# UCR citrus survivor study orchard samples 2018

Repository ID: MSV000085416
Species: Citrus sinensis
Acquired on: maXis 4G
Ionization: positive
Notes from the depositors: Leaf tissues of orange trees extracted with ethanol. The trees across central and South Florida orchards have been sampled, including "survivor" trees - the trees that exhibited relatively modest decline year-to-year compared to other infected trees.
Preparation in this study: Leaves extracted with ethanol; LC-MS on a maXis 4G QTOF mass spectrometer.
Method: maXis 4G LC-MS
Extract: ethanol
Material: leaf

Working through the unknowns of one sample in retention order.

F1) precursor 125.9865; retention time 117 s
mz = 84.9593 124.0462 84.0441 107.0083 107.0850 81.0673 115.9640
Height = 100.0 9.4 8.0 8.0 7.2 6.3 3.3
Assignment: Reads as inorganic or metal-containing ion. This scan alone may not settle the call.

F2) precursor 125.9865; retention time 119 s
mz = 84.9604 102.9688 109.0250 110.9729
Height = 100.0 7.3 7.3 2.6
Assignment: Reads as inorganic or metal-containing ion. This scan alone may not settle the call.

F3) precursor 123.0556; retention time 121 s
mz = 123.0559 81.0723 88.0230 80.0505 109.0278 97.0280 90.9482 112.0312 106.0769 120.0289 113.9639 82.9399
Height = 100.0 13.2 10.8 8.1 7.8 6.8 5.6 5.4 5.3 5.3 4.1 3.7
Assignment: Best ion formula, uncertain: C6H7N2O+. This scan alone may not settle the call.

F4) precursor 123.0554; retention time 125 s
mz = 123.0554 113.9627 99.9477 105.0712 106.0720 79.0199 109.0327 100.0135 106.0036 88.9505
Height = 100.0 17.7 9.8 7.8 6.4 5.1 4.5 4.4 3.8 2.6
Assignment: Best ion formula, uncertain: C6H7N2O+.

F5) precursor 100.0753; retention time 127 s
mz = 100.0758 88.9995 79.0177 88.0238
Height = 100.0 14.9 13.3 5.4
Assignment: Best ion formula, uncertain: C5H10NO+. This scan alone may not settle the call.

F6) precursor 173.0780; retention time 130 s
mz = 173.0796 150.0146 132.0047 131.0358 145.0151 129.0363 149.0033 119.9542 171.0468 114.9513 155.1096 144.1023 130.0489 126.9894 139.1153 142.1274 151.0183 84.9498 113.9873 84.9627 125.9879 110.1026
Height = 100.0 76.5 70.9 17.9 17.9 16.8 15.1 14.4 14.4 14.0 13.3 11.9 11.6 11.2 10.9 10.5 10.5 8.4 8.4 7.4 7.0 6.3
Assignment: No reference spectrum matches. No formula scored well. By mass alone: 130.0489 C5H8NO3+.

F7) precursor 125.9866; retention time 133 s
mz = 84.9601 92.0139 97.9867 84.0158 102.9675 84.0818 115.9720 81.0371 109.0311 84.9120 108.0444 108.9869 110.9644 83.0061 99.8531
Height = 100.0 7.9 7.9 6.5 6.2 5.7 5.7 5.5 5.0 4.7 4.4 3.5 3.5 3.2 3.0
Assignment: Reads as inorganic or metal-containing ion.

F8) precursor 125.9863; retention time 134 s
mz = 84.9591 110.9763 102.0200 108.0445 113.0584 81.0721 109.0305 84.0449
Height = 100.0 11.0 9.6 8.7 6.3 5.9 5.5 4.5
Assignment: Reads as calcium adduct ion (CaC3H4NO2+).

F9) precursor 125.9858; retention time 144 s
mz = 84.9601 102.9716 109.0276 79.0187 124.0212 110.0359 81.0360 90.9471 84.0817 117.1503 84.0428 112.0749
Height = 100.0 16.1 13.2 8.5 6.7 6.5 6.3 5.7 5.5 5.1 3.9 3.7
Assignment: Reads as calcium adduct ion (CaC3H4NO2+).

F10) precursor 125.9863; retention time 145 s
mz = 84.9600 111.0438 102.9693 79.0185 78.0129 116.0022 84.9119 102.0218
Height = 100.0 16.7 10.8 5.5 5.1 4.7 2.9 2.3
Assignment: Reads as inorganic or metal-containing ion.

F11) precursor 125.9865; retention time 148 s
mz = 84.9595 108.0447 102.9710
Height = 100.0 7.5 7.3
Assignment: Reads as calcium adduct ion (CaC3H4NO2+).

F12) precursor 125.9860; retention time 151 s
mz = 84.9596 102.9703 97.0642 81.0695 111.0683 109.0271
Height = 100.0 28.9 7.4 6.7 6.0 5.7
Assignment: Reads as calcium adduct ion (CaC3H4NO2+).

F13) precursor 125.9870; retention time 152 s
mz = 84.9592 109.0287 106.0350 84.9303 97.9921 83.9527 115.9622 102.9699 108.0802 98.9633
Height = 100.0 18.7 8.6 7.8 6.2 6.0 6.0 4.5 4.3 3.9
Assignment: Reads as inorganic or metal-containing ion.

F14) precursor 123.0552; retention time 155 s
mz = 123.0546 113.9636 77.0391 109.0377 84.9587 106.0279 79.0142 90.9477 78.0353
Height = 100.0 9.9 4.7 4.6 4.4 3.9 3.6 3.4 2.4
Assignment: C6H7N2O+; most likely C6H6N2O as [M+H]+. No structure assigned.

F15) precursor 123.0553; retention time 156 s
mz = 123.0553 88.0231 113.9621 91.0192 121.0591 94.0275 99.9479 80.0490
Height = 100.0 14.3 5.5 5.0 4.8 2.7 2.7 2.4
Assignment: C6H7N2O+; most likely C6H6N2O as [M+H]+. No structure assigned.

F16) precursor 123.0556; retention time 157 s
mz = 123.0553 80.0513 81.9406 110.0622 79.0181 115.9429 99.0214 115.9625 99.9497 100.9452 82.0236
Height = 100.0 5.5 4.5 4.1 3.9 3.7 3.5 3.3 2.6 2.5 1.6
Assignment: Best ion formula, uncertain: C6H7N2O+.

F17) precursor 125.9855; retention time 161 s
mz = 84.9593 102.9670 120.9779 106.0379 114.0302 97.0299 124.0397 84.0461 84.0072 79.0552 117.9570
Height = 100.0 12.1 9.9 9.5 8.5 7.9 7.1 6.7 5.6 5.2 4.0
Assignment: Reads as calcium adduct ion (CaC3H4NO2+).

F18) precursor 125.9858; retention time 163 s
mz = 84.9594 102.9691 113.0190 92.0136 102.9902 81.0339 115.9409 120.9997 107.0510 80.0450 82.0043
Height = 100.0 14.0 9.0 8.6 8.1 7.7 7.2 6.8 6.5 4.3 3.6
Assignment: Reads as calcium adduct ion (CaC3H4NO2+). This scan alone may not settle the call.

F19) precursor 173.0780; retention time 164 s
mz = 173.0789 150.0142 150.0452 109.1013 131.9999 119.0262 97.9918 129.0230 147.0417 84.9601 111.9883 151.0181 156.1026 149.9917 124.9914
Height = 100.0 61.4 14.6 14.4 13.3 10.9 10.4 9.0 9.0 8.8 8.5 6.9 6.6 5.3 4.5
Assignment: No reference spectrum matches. No formula scored well.

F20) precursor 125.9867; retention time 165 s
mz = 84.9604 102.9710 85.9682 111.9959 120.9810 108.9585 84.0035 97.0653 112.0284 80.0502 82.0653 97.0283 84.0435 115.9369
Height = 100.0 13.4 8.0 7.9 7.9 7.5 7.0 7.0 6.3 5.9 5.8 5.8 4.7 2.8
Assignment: Reads as calcium adduct ion (CaC3H4NO2+).

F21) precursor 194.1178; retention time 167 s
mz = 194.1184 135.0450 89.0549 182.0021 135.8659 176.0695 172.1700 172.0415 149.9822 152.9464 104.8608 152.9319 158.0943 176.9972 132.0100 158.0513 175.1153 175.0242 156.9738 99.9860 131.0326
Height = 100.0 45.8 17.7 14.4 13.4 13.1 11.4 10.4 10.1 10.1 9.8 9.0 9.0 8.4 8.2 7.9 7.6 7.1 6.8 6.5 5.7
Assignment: Best ion formula, uncertain: C11H16NO2+. This scan alone may not settle the call.

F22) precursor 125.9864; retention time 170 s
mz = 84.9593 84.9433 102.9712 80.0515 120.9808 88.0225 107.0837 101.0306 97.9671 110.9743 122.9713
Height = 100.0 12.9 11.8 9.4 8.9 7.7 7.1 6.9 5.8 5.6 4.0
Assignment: Reads as calcium adduct ion (CaC3H4NO2+).
